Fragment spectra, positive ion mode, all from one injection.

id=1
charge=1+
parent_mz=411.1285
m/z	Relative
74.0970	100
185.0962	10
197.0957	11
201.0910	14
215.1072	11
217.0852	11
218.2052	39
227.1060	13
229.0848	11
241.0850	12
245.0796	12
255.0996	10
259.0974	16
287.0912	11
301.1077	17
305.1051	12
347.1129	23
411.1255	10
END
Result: Ion formula probably C19H23O10+. A better scan would help confirm this. tR 181 s.

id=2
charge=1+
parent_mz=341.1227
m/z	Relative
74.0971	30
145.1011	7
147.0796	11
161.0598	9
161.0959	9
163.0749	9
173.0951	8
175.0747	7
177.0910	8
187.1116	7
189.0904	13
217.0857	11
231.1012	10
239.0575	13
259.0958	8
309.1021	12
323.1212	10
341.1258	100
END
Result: Ion formula probably C16H21O8+. A better scan would help confirm this. Estimated probability 0.69. tR 172 s.
Assigned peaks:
  m/z 145.1011 C11H13+
  m/z 161.0598 C10H9O2+
  m/z 161.0959 C11H13O+
  m/z 163.0749 C10H11O2+
  m/z 177.0910 C11H13O2+
  m/z 187.1116 C13H15O+
  m/z 217.0857 C13H13O3+
  m/z 341.1258 C16H21O8+ precursor

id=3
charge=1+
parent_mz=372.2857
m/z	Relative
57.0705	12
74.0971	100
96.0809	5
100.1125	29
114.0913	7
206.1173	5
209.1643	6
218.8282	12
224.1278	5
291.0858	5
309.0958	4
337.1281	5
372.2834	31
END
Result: C19H38N3O4+; most likely C19H37N3O4 as [M+H]+. No structure assigned. A better scan would help confirm this. Estimated probability 0.80. tR 180 s.
Assigned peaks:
  m/z 57.0705 C4H9+
  m/z 74.0971 C4H12N+
  m/z 96.0809 C6H10N+
  m/z 100.1125 C6H14N+
  m/z 114.0913 C6H12NO+
  m/z 372.2834 C19H38N3O4+ precursor

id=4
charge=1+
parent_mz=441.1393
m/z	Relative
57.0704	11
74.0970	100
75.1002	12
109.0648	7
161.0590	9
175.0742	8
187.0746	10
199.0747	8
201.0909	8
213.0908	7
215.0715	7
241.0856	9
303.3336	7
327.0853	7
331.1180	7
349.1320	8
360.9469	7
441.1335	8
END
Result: Small ions: 109.0648 C7H9O+, 74.0970 C4H12N+, 57.0704 C4H9+. tR 170 s.

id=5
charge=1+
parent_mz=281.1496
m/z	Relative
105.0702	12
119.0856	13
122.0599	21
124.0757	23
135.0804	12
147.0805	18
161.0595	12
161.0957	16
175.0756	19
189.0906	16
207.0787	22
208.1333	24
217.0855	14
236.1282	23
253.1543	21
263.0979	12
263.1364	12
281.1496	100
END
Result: Ion formula probably C14H21N2O4+. Estimated probability 0.79. tR 184 s.
Assigned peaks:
  m/z 105.0702 C8H9+
  m/z 119.0856 C9H11+
  m/z 122.0599 C7H8NO+
  m/z 124.0757 C7H10NO+
  m/z 135.0804 C9H11O+
  m/z 147.0805 C10H11O+
  m/z 161.0595 C10H9O2+
  m/z 161.0957 C11H13O+
  m/z 175.0756 C11H11O2+
  m/z 189.0906 C12H13O2+ (loss of C2H8N2O2)
  m/z 208.1333 C12H18NO2+ (loss of C2H3NO2)
  m/z 236.1282 C13H18NO3+ (loss of CH3NO)
  m/z 281.1496 C14H21N2O4+ precursor

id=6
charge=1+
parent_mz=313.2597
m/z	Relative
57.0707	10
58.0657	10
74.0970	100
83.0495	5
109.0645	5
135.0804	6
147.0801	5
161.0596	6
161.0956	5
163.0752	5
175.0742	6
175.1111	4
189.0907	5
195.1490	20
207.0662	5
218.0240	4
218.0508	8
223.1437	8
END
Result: Small ions: 74.0970 C4H12N+, 58.0657 C3H8N+. tR 181 s.

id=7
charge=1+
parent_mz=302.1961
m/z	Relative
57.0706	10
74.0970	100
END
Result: Ion formula probably C15H28NO5+. Estimated probability 0.79. tR 180 s.
Assigned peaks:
  m/z 57.0706 C4H9+
  m/z 74.0970 C4H12N+

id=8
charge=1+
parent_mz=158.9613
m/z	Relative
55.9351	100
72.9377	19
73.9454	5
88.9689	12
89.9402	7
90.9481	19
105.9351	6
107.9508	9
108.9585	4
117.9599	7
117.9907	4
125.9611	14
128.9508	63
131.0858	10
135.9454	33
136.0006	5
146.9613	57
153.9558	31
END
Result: Likely inorganic or metal-containing ion. Estimated probability 0.80. tR 173 s.

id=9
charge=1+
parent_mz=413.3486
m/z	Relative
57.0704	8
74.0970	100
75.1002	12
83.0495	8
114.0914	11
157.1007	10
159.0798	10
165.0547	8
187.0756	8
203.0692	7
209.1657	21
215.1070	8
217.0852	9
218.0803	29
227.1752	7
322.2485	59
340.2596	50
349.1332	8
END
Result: Small ions: 114.0914 C6H12NO+, 83.0495 C5H7O+, 74.0970 C4H12N+, 57.0704 C4H9+. tR 184 s.

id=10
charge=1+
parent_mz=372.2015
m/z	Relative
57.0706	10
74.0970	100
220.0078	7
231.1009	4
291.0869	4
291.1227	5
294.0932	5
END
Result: Ion formula probably C18H30NO7+. Estimated probability 0.84. tR 173 s.
Assigned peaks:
  m/z 57.0706 C4H9+
  m/z 74.0970 C4H12N+
  m/z 291.1227 C16H19O5+ (loss of C2H11NO2)

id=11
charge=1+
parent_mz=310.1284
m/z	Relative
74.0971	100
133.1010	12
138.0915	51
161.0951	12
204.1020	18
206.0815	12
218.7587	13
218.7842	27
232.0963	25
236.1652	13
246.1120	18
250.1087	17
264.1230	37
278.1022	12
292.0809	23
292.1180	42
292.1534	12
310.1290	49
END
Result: C15H20NO6+; most likely C15H19NO6 as [M+H]+. No structure assigned. Estimated probability 0.86. tR 180 s.
Assigned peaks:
  m/z 74.0971 C4H12N+
  m/z 133.1010 C10H13+
  m/z 138.0915 C8H12NO+
  m/z 204.1020 C12H14NO2+
  m/z 206.0815 C11H12NO3+
  m/z 250.1087 C13H16NO4+ (loss of C2H4O2)
  m/z 264.1230 C14H18NO4+ (loss of CH2O2)
  m/z 278.1022 C14H16NO5+ (loss of CH4O)
  m/z 292.1180 C15H18NO5+ (loss of H2O)
  m/z 310.1290 C15H20NO6+ precursor

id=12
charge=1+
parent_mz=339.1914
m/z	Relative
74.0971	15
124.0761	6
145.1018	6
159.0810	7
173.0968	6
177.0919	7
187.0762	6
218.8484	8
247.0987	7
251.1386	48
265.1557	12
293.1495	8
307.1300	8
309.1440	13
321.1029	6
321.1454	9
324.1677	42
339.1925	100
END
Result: Neutral losses: C2H6O to 293.1495. Small ions: 145.1018 C11H13+, 124.0761 C7H10NO+, 74.0971 C4H12N+. tR 167 s.

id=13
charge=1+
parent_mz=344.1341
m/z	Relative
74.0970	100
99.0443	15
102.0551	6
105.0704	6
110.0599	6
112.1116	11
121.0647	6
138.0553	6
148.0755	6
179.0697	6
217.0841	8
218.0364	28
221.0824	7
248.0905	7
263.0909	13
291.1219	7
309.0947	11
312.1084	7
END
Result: Ion formula probably C15H22NO8+. Estimated probability 0.60. tR 166 s.
Assigned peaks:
  m/z 74.0970 C4H12N+
  m/z 99.0443 C5H7O2+
  m/z 102.0551 C4H8NO2+
  m/z 105.0704 C8H9+
  m/z 110.0599 C6H8NO+
  m/z 112.1116 C7H14N+
  m/z 121.0647 C8H9O+
  m/z 138.0553 C7H8NO2+
  m/z 148.0755 C9H10NO+
  m/z 221.0824 C12H13O4+
  m/z 312.1084 C14H18NO7+ (loss of CH4O)

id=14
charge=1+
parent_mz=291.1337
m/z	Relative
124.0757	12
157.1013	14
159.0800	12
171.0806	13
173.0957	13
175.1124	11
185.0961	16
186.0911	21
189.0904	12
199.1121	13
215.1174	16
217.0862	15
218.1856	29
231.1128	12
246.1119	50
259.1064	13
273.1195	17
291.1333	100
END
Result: Ion formula C15H19N2O4+; adduct and structure open. Estimated probability 0.93. tR 175 s.
Assigned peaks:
  m/z 124.0757 C7H10NO+
  m/z 157.1013 C12H13+
  m/z 159.0800 C11H11O+
  m/z 171.0806 C12H11O+
  m/z 173.0957 C12H13O+
  m/z 175.1124 C12H15O+
  m/z 185.0961 C13H13O+
  m/z 186.0911 C12H12NO+
  m/z 199.1121 C14H15O+ (loss of CH4N2O3)
  m/z 217.0862 C13H13O3+ (loss of C2H6N2O)
  m/z 231.1128 C13H15N2O2+ (loss of C2H4O2)
  m/z 291.1333 C15H19N2O4+ precursor

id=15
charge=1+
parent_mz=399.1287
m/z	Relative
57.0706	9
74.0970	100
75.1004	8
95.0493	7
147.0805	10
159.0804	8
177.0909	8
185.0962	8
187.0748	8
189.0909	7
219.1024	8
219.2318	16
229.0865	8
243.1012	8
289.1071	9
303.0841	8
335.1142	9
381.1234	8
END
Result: C18H23O10+; most likely C18H22O10 as [M+H]+. No structure assigned. Much of the strong signal is not assigned to this ion. tR 182 s.

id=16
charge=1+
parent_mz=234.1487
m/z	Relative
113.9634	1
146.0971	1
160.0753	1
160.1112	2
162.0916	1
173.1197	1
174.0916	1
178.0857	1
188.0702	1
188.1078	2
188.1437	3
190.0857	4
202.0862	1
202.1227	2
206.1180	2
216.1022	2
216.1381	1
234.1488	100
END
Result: Ion formula C14H20NO2+; adduct and structure open. Estimated probability 0.99. tR 168 s.
Assigned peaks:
  m/z 146.0971 C10H12N+ (loss of C4H8O2)
  m/z 160.0753 C10H10NO+ (loss of C4H10O)
  m/z 162.0916 C10H12NO+ (loss of C4H8O)
  m/z 173.1197 C12H15N+•
  m/z 174.0916 C11H12NO+ (loss of C3H8O)
  m/z 188.1078 C12H14NO+ (loss of C2H6O)
  m/z 188.1437 C13H18N+ (loss of CH2O2)
  m/z 202.1227 C13H16NO+ (loss of CH4O)
  m/z 206.1180 C12H16NO2+ (loss of C2H4)
  m/z 216.1381 C14H18NO+ (loss of H2O)
  m/z 234.1488 C14H20NO2+ precursor

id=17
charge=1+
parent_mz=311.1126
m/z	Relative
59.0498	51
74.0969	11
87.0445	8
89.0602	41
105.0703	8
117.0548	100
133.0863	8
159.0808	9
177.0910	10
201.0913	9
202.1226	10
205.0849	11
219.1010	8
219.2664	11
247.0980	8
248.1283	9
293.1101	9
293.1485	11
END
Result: C15H19O7+; most likely C15H18O7 as [M+H]+. No structure assigned. Estimated probability 0.80. tR 177 s.
Assigned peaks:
  m/z 59.0498 C3H7O+
  m/z 87.0445 C4H7O2+
  m/z 89.0602 C4H9O2+
  m/z 105.0703 C8H9+
  m/z 117.0548 C5H9O3+
  m/z 133.0863 C6H13O3+
  m/z 159.0808 C11H11O+
  m/z 177.0910 C11H13O2+
  m/z 201.0913 C13H13O2+
  m/z 247.0980 C14H15O4+ (loss of CH2O2 + H2O)

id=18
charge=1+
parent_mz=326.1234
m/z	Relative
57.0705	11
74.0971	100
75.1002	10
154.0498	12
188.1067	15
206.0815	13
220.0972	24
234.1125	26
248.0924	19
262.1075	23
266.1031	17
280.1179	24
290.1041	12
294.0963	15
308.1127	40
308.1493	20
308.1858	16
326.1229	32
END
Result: C15H20NO7+; most likely C15H19NO7 as [M+H]+. No structure assigned. Estimated probability 0.85. tR 172 s.
Assigned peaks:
  m/z 57.0705 C4H9+
  m/z 74.0971 C4H12N+
  m/z 154.0498 C7H8NO3+
  m/z 188.1067 C12H14NO+
  m/z 206.0815 C11H12NO3+
  m/z 220.0972 C12H14NO3+
  m/z 234.1125 C13H16NO3+ (loss of C2H4O4)
  m/z 248.0924 C13H14NO4+ (loss of C2H6O3)
  m/z 262.1075 C14H16NO4+ (loss of CH2O2 + H2O)
  m/z 266.1031 C13H16NO5+ (loss of C2H4O2)
  m/z 280.1179 C14H18NO5+ (loss of CH2O2)
  m/z 290.1041 C15H16NO5+ (loss of 2 H2O)
  m/z 326.1229 C15H20NO7+ precursor

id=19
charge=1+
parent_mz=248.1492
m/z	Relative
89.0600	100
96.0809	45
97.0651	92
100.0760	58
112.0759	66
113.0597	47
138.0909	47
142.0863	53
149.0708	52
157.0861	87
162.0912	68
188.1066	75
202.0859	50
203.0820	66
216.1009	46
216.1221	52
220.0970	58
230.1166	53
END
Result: C11H22NO5+; most likely C11H21NO5 as [M+H]+. No structure assigned. Estimated probability 0.74. tR 170 s.
Assigned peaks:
  m/z 89.0600 C4H9O2+
  m/z 96.0809 C6H10N+
  m/z 97.0651 C6H9O+
  m/z 100.0760 C5H10NO+
  m/z 112.0759 C6H10NO+
  m/z 113.0597 C6H9O2+
  m/z 138.0909 C8H12NO+
  m/z 142.0863 C7H12NO2+
  m/z 157.0861 C8H13O3+ (loss of C3H9NO2)
  m/z 162.0912 C10H12NO+ (loss of CH10O4)

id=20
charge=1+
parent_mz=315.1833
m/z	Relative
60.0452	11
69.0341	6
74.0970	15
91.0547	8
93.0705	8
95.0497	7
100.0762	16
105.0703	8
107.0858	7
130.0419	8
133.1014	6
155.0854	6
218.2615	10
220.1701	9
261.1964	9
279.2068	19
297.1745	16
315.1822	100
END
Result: Tentative formulas, best first: C16H28ClN2O2+ (score 0.17, explains 85%). Neutral losses: H2O to 297.1745, HCl to 279.2068. Small ions: 133.1014 C10H13+, 107.0858 C8H11+, 105.0703 C8H9+, 100.0762 C5H10NO+, 95.0497 C6H7O+, 93.0705 C7H9+, 91.0547 C7H7+, 74.0970 C4H12N+, 69.0341 C4H5O+. Often a marker: 91.0547 (benzyl or tropylium); isomers are possible. tR 185 s.

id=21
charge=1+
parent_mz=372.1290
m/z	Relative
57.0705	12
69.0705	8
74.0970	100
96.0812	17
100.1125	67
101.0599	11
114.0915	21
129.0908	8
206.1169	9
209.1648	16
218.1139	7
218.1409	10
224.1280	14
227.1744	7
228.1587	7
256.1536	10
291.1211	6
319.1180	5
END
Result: Ion formula probably C16H22NO9+. Estimated probability 0.60. tR 179 s.
Assigned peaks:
  m/z 57.0705 C4H9+
  m/z 69.0705 C5H9+
  m/z 74.0970 C4H12N+
  m/z 96.0812 C6H10N+
  m/z 100.1125 C6H14N+
  m/z 101.0599 C5H9O2+
  m/z 114.0915 C6H12NO+
  m/z 129.0908 C7H13O2+
  m/z 224.1280 C12H18NO3+

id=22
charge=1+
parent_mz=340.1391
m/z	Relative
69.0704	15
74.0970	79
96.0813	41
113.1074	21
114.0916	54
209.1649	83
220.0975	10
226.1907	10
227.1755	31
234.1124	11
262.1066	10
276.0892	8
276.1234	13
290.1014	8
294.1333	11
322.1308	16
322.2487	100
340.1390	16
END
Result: Ion formula probably C16H22NO7+. tR 182 s.

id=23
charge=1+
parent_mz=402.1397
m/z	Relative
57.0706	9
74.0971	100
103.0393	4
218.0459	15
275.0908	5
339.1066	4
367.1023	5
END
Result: Ion formula probably C17H24NO10+. This ion alone may not settle the call. Estimated probability 0.56. tR 170 s.
Assigned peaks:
  m/z 57.0706 C4H9+
  m/z 103.0393 C4H7O3+
  m/z 218.0459 C11H8NO4+

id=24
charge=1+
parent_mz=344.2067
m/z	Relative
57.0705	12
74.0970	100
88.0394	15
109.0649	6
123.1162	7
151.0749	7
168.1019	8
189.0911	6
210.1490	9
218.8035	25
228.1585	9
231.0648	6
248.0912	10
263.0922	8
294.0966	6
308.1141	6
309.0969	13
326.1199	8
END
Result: Ion formula probably C17H30NO6+. A better scan would help confirm this. Estimated probability 0.78. tR 172 s.
Assigned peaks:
  m/z 57.0705 C4H9+
  m/z 74.0970 C4H12N+
  m/z 88.0394 C3H6NO2+
  m/z 109.0649 C7H9O+
  m/z 123.1162 C9H15+
  m/z 151.0749 C9H11O2+
  m/z 168.1019 C9H14NO2+
  m/z 189.0911 C12H13O2+
  m/z 210.1490 C12H20NO2+

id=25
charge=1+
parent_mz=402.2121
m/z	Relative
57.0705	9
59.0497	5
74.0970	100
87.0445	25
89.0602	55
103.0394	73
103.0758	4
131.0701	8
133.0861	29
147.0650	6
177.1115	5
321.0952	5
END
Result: Ion formula probably C19H32NO8+. Estimated probability 0.64. tR 176 s.
Assigned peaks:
  m/z 57.0705 C4H9+
  m/z 59.0497 C3H7O+
  m/z 74.0970 C4H12N+
  m/z 87.0445 C4H7O2+
  m/z 89.0602 C4H9O2+
  m/z 103.0394 C4H7O3+
  m/z 103.0758 C5H11O2+
  m/z 131.0701 C6H11O3+
  m/z 133.0861 C6H13O3+
  m/z 147.0650 C6H11O4+

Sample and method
Source given for the study: environmental samples
Mass spectrometer: Q Exactive
Setting: CTD cast seawater
Material: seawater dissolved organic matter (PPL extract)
Method: LC-MS/MS positive mode, Q Exactive
Title: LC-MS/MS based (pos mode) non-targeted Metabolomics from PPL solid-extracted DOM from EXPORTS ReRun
